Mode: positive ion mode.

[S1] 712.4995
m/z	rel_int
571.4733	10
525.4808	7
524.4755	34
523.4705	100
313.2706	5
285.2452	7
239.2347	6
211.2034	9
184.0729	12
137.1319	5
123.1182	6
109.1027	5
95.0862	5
No annotation. Retention time: 12.1 min.

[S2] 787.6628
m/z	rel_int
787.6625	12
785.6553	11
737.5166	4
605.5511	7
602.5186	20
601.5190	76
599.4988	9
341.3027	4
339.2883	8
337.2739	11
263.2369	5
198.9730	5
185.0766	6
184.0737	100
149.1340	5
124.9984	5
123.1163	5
Tentatively the lipid SM 40:2;O2 (C45H89N2O6P, [M+H]+). The selected precursor is its M+2 isotope peak. Retention time: 12.3 min.

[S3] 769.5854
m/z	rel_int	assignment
769.5964	11
766.4738	5
731.5134	5
727.5129	5
726.4874	6
715.5212	7
714.5198	10
713.5186	11	C39H74N2O7P+
624.5088	6	C37H71NO4P+
578.5281	5
577.5072	7
459.2458	13
433.2339	11	C21H38O7P+
341.2938	11
340.2920	26
339.2893	48	C21H39O3+
315.2722	6
314.2790	14
313.2742	58
311.2603	13
226.9553	6
195.0056	13
185.0754	7
184.0738	100
155.0046	5
146.9823	15
124.9982	9
109.0971	5
Tentatively the lipid SM 38:4;O3 (C43H81N2O7P, [M+H]+). Retention time: 12.7 min.

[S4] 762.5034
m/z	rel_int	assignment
762.5034	76	precursor
760.5869	8
758.5551	7
757.5590	4
625.5203	35	C39H70NaO4+
622.4954	9
621.4870	15
599.5023	7
577.5146	17
393.2942	4
339.2891	12
313.2749	8	C19H37O3+
239.2334	5
185.0760	12
184.0742	100
164.0094	16
120.9672	18	C2H2O4P+
Best ion formula, uncertain: C41H74NNaO8P+. Class: Glycerophospholipids. Retention time: 13.6 min.

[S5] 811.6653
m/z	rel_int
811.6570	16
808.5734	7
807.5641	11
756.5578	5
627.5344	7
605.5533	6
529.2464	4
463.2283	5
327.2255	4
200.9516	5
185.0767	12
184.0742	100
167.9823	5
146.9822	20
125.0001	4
Likely the lipid SM 42:3;O2 (C47H91N2O6P, [M+H]+). Retention time: 14.0 min.

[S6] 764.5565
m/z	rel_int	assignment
764.5540	26	precursor
762.6008	12
762.5009	5
752.5179	5
626.5164	7
625.5190	14
577.5169	5	C37H69O4+
339.2869	5	C21H39O3+
185.0764	9
184.0733	100
146.9817	5
124.9996	6
Tentatively the lipid PC O-36:6 (C44H78NO7P, [M+H]+). A better scan would help confirm this. Retention time: 14.1 min.

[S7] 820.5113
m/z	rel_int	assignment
820.5102	17	precursor
818.6857	6
818.5660	10
818.4927	7
817.5553	7
810.6055	7
807.5743	5
806.5568	13
805.5591	12
804.5413	19
782.5759	12
778.5422	6
753.5250	9
752.5246	19
693.4393	6
671.5023	6
652.6087	5
646.4866	7
645.4891	6
623.5029	10
570.4456	7
569.4568	5
547.4790	7
463.2200	9	C23H37NaO6P+
198.9805	6	C7H4O5P+
185.0763	18
184.0721	100
146.9816	53
Best ion formula, uncertain: C43H76NNaO10P+. This ion alone may not settle the call. Retention time: 14.1 min.

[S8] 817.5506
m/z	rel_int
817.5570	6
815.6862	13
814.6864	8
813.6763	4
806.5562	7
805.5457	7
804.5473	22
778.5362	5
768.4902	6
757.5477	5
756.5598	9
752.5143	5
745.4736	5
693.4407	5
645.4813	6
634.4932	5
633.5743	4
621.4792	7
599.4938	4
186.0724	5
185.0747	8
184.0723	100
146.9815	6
Best ion formula, uncertain: C47H79NO8P+. Retention time: 14.2 min.

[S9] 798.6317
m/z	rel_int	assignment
798.6375	9	precursor
796.6052	5
795.5189	6
794.5699	5
794.4899	4
783.5836	8
782.5644	5
622.4835	5	C33H69NO7P+
621.4840	6	C34H70O7P+
544.4938	5
313.2716	6	C19H37O3+
185.0766	8
184.0735	100
146.9812	11
124.9994	5
C46H89NO7P+; most likely C46H88NO7P as [M+H]+. No structure assigned. Class: Glycerophospholipids. A better scan would help confirm this. Retention time: 15.6 min.

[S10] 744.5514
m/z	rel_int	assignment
744.5433	10
742.5695	9
734.5492	4
733.5556	5
732.5481	9
729.5238	4
728.5185	13	C40H75NO8P+
727.5644	6
706.5397	11	C38H77NO8P+
601.5183	8	C39H69O4+
597.4805	5
549.4926	4
185.0769	5
184.0739	100
146.9801	7
C41H79NO8P+; most likely C41H78NO8P as [M+H]+. No structure assigned. Class: Glycerophospholipids. Retention time: 16.5 min.

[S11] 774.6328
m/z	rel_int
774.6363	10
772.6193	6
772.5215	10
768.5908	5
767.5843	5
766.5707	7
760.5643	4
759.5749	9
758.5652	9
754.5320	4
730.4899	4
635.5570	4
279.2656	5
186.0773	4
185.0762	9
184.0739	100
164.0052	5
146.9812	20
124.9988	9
C44H89NO7P+; most likely C44H88NO7P as [M+H]+. No structure assigned. Class: Glycerophospholipids. Retention time: 16.6 min.

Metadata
Source: Homo sapiens
Acquired on: maXis
Run details: clinical group: cystic fibrosis; material: lung tissue; extract: ethyl acetate:methanol:water 2:2:1
Data set: Cystic Fibrosis Human lung tissue
Tags: cystic fibrosis, human tissue, lung
Accession: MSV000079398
